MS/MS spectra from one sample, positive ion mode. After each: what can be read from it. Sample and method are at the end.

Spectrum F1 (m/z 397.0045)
intense (> 33 %): 204.032 220.027 [C10H7ClN3O+] 267.994
moderate (8–33 %): 169.063 397.002 [precursor]
faint (≤ 8 %): 76.099 90.976 205.035 221.030
Call: Ion C14H11Cl2N6O2S+, likely [M+H]+ of C14H10Cl2N6O2S; structure open. Likely class: Benzene and substituted derivatives. Estimated probability 0.77. Retention time: 2.9 min.

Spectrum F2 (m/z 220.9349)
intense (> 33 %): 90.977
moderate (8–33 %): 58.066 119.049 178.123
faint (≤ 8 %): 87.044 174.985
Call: No formula scored well. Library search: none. Retention time: 2.8 min.

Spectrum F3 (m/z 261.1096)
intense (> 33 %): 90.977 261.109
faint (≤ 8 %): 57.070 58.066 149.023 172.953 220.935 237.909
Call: Ion formula C13H18NaO4+; adduct and structure open. This ion alone may not settle the call. Retention time: 2.7 min.

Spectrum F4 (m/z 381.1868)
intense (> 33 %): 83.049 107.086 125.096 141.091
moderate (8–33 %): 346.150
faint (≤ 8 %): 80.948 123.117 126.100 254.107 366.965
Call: Precursor loses H2O + NH3 to 346.150. Tentative formulas, best first: C15H29N2O9+ (70% of fragment height). Assuming C15H29N2O9+: assigned ions: 346.150 C15H24NO8+, 141.091 C8H13O2+, 125.096 C8H13O+, 123.117 C9H15+, 107.086 C8H11+, 83.049 C5H7O+. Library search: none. Retention time: 2.6 min.

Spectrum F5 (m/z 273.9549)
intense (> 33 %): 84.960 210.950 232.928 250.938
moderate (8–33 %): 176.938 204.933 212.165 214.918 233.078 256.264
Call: Likely inorganic or metal-containing ion. Estimated probability 0.80. Retention time: 2.7 min.

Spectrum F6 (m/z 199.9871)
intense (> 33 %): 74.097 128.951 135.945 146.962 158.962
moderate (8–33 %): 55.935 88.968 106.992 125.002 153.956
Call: Likely inorganic or metal-containing ion. Estimated probability 0.80. Retention time: 2.6 min.

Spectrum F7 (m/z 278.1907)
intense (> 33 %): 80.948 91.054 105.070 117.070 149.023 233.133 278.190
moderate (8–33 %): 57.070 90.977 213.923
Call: Ion formula C20H24N+; adduct and structure open. Retention time: 2.9 min.

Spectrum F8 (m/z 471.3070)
intense (> 33 %): 202.107 [C9H16NO4+] 371.218 [C18H31N2O6+] 471.307 [precursor]
moderate (8–33 %): 81.070 [C6H9+] 84.045 [C4H6NO+] 123.117 [C9H15+] 162.076 [C6H12NO4+] 324.217 [C18H30NO4+] 331.186 [C15H27N2O6+] 372.222
Call: Best ion formula, uncertain: C24H43N2O7+. Estimated probability 0.78. Retention time: 2.9 min.

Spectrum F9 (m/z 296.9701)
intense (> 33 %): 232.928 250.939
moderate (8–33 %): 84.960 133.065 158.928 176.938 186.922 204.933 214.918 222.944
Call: Likely inorganic or metal-containing ion. Estimated probability 0.80. Retention time: 2.8 min.

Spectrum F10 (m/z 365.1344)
intense (> 33 %): 125.096 [C8H13O+] 365.135 [precursor]
moderate (8–33 %): 83.049 [C5H7O+] 107.085 [C8H11+]
faint (≤ 8 %): 64.978 67.896 90.977 123.117 [C9H15+] 141.091 [C8H13O2+] 241.061
Call: Best ion formula, uncertain: C20H22NaO5+. A better scan would help confirm this. Estimated probability 0.65. Retention time: 2.6 min.

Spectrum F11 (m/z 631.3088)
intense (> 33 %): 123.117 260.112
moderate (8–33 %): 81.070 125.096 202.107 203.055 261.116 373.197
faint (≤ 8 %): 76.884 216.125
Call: Low-mass fragments fit 123.117 C9H15+, 81.070 C6H9+. No formula scored well. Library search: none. Retention time: 2.6 min.

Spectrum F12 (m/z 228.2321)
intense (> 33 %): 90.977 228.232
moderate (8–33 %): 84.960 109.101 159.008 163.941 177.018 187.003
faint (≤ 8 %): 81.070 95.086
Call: Best ion formula, uncertain: C14H30NO+. A better scan would help confirm this. Some main peaks are unassigned, so the spectrum may be mixed. Retention time: 3.0 min.

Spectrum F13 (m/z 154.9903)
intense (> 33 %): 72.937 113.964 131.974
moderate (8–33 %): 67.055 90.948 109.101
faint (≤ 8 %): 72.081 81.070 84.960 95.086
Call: Likely inorganic or metal-containing ion. Estimated probability 0.80. Retention time: 2.6 min.

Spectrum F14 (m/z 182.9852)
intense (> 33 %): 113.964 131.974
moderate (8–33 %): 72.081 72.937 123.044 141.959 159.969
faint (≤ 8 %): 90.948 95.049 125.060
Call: Likely inorganic or metal-containing ion. Estimated probability 0.80. Retention time: 3.0 min.

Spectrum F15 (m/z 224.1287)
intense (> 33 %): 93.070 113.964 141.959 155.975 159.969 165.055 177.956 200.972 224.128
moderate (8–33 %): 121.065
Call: Best ion formula, uncertain: C12H18NO3+. A better scan would help confirm this. Some main peaks are unassigned, so the spectrum may be mixed. Retention time: 3.0 min.

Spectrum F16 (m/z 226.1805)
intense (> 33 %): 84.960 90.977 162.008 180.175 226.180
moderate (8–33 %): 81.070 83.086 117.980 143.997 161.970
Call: Best ion formula, uncertain: C13H24NO2+. A better scan would help confirm this. Retention time: 2.9 min.

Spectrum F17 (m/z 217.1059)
intense (> 33 %): 105.033 [C7H5O+] 111.044 [C6H7O2+] 155.070 [C8H11O3+ (C2H6O2 lost)] 173.081 [C8H13O4+ (C2H4O lost)] 217.106 [precursor]
moderate (8–33 %): 80.948
faint (≤ 8 %): 149.012 176.972 177.006 197.012
Call: Best ion formula, uncertain: C10H17O5+. This spectrum alone may not be enough to confirm it. Estimated probability 0.78. Retention time: 2.7 min.
Candidates, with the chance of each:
- 0.13 Lactone G (AA-DEG), O=C1CCCCC(=O)OCCOCCO1 as [M+H]+
- 0.13 bis(2-hydroxyethyl) hexanedioate, O=C(CCCCC(=O)OCCO)OCCO as [M+H-H2O]+
- 0.06 6-[2-(2-hydroxyethoxy)ethoxy]-6-oxohexanoic acid, O=C(O)CCCCC(=O)OCCOCCO as [M+H-H2O]+
- 0.68 other

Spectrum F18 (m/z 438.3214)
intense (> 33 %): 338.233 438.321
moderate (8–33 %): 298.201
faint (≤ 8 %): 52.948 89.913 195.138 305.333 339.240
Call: Tentative formulas, best first: C25H44NO5+ (74% of fragment height). Assuming C25H44NO5+: main product ions: 338.233 C19H32NO4+, 298.201 C16H28NO4+, 195.138 C12H19O2+. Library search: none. Retention time: 2.9 min.

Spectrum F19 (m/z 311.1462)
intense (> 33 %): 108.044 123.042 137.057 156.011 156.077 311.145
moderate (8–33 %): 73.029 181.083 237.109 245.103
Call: Best ion formula, uncertain: C14H24NaO6+. This spectrum alone may not be enough to confirm it. Retention time: 2.7 min.

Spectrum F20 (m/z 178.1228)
intense (> 33 %): 119.049 [C8H7O+ (piece *CC(=O)c1ccccc1)] 178.123 [precursor]
moderate (8–33 %): 58.066 [C3H8N+ dimethyliminium] 91.054 [C7H7+ (C4H9NO lost)]
faint (≤ 8 %): 73.029 88.022 105.033 [C7H5O+ benzoyl] 120.052 155.975
Call: [M]+ of C11H16NO, probably trimethyl(phenacyl)azanium, C[N+](C)(C)CC(=O)c1ccccc1. Estimated probability 0.76. Retention time: 3.0 min.
Candidates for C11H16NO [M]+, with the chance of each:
- 0.76 trimethyl(phenacyl)azanium, C[N+](C)(C)CC(=O)c1ccccc1
- 0.24 other

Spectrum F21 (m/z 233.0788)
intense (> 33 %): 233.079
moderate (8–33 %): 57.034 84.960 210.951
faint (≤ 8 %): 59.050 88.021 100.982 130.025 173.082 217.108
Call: Likely inorganic or metal-containing ion. A better scan would help confirm this. Estimated probability 0.78. Retention time: 2.7 min.

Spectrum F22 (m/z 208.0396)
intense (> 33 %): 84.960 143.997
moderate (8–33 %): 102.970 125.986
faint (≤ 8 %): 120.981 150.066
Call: Reads as calcium adduct ion (CaC7H10N3O2+). Estimated probability 0.80. Retention time: 2.9 min.

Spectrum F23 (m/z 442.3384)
intense (> 33 %): 59.050 [C3H7O+] 117.091 [C6H13O2+]
moderate (8–33 %): 175.133 [C9H19O3+]
faint (≤ 8 %): 57.034 [C3H5O+]
Call: [M+NH4]+ of C21H44O8, probably PPG (7), CC(O)COC(C)COC(C)COC(C)COC(C)COC(C)COC(C)CO. Likely class: Organooxygen compounds. Estimated probability 0.86. Retention time: 2.9 min.
Candidates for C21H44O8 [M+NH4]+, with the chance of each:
- 0.86 PPG (7), CC(O)COC(C)COC(C)COC(C)COC(C)COC(C)COC(C)CO
- 0.03 CC(O)COCC(C)OCC(C)OCC(C)OCC(C)OCC(C)OCC(C)O
- 0.11 other

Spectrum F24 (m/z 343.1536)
intense (> 33 %): 105.034 [C7H5O+] 163.075 [C10H11O2+]
moderate (8–33 %): 164.079
faint (≤ 8 %): 89.060
Call: Tentatively Di(propylene glycol) dibenzoate, CC(COCC(C)OC(=O)c1ccccc1)OC(=O)c1ccccc1 (C20H22O5, [M+H]+). Likely class: Benzene and substituted derivatives. Estimated probability 0.60. Retention time: 2.8 min.
Candidates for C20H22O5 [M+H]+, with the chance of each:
- 0.60 Di(propylene glycol) dibenzoate, CC(COCC(C)OC(=O)c1ccccc1)OC(=O)c1ccccc1
- 0.11 2-(2-benzoyloxypropoxy)propyl benzoate, CC(COC(=O)c1ccccc1)OCC(C)OC(=O)c1ccccc1
- 0.10 3-(3-benzoyloxypropoxy)propyl benzoate, O=C(OCCCOCCCOC(=O)c1ccccc1)c1ccccc1
- 0.09 2-(1-benzoyloxypropan-2-yloxy)propyl benzoate, CC(COC(=O)c1ccccc1)OC(C)COC(=O)c1ccccc1
- 0.10 other

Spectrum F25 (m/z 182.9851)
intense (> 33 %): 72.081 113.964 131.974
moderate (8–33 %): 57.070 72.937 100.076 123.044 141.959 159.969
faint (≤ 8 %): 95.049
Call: Reads as iron adduct ion (FeC5H7N2O2+). Estimated probability 0.82. Retention time: 2.6 min.

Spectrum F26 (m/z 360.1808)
intense (> 33 %): 105.033 [C7H5O+] 163.076 [C10H11O2+]
moderate (8–33 %): 102.091 123.117 [C9H15+] 164.079
faint (≤ 8 %): 149.060 [C9H9O2+]
Call: Tentatively Di(propylene glycol) dibenzoate, CC(COCC(C)OC(=O)c1ccccc1)OC(=O)c1ccccc1 (C20H22O5, [M+NH4]+). Likely class: Benzene and substituted derivatives. Estimated probability 0.61. Retention time: 2.8 min.
Candidates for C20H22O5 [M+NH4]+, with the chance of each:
- 0.61 Di(propylene glycol) dibenzoate, CC(COCC(C)OC(=O)c1ccccc1)OC(=O)c1ccccc1
- 0.14 2-(2-benzoyloxypropoxy)propyl benzoate, CC(COC(=O)c1ccccc1)OCC(C)OC(=O)c1ccccc1
- 0.06 2-(1-benzoyloxypropan-2-yloxy)propyl benzoate, CC(COC(=O)c1ccccc1)OC(C)COC(=O)c1ccccc1
- 0.04 3-(3-benzoyloxypropoxy)propyl benzoate, O=C(OCCCOCCCOC(=O)c1ccccc1)c1ccccc1
- 0.15 other

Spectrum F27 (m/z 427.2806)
intense (> 33 %): 58.066 [C3H8N+] 427.280 [precursor]
moderate (8–33 %): 81.070 [C6H9+] 123.117 [C9H15+] 140.143 [C9H18N+] 232.928 258.170 [C13H24NO4+]
faint (≤ 8 %): 90.977 213.036 380.279
Call: Ion C22H39N2O6+, likely [M+H]+ of C22H38N2O6; structure open. Estimated probability 0.75. Retention time: 3.0 min.

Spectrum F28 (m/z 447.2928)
intense (> 33 %): 447.293 [precursor]
moderate (8–33 %): 133.065 [C9H9O+]
faint (≤ 8 %): 123.081 [C8H11O+] 149.023 170.098 216.263 247.780 271.335 280.985 311.899
Call: [M+Na]+ of C21H44O8, probably PPG (7), CC(O)COC(C)COC(C)COC(C)COC(C)COC(C)COC(C)CO. Likely class: Organooxygen compounds. This ion alone may not settle the call. Estimated probability 0.79. Retention time: 2.9 min.

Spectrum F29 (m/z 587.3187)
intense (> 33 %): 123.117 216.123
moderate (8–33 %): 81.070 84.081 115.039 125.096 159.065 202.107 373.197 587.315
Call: Low-mass fragments fit 123.117 C9H15+, 115.039 C5H7O3+, 84.081 C5H10N+, 81.070 C6H9+. Tentative formulas, best first: C28H47N2O11+ (90% of fragment height). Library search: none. Retention time: 2.8 min.

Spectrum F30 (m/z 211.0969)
intense (> 33 %): 105.034 [C7H5O+ benzoyl] 149.060 [C9H9O2+ (piece *CCOC(=O)c1ccccc1)]
moderate (8–33 %): 88.953 150.064 168.077
faint (≤ 8 %): 80.948 95.086 [C7H11+] 147.990
Call: [M+H]+ of C11H14O4, probably 2-(2-Hydroxyethoxy)ethyl benzoate, O=C(OCCOCCO)c1ccccc1. Likely class: Benzene and substituted derivatives. Estimated probability 0.73. Retention time: 2.7 min.
Candidates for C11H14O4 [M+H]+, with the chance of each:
- 0.73 2-(2-Hydroxyethoxy)ethyl benzoate, O=C(OCCOCCO)c1ccccc1
- 0.27 other

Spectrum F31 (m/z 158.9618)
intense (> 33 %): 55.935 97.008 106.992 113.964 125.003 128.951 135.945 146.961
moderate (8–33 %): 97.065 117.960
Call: Likely inorganic or metal-containing ion. Estimated probability 0.80. Retention time: 2.7 min.

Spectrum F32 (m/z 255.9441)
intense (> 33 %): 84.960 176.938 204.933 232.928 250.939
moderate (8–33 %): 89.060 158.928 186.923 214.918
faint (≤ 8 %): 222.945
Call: Likely inorganic or metal-containing ion. Estimated probability 0.80. Retention time: 2.7 min.

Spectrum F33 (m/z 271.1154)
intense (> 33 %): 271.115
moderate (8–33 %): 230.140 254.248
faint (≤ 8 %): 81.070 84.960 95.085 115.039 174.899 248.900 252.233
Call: Ion formula C11H20NaO6+; adduct and structure open. This ion alone may not settle the call. Retention time: 2.7 min.

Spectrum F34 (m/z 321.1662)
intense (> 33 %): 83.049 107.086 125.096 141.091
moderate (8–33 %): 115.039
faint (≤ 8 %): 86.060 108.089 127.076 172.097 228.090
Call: Tentative formulas, best first: C13H25N2O7+ (88% of fragment height). Top candidate: [M+H]+ of C13H24N2O7. Assuming C13H25N2O7+: peaks explained: 172.097 C8H14NO3+, 141.091 C8H13O2+, 127.076 C7H11O2+, 125.096 C8H13O+, 115.039 C5H7O3+, 107.086 C8H11+, 86.060 C4H8NO+, 83.049 C5H7O+. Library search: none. Retention time: 3.0 min.

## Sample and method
Mass spectrometer: Q Exactive
Run type: blank
Method: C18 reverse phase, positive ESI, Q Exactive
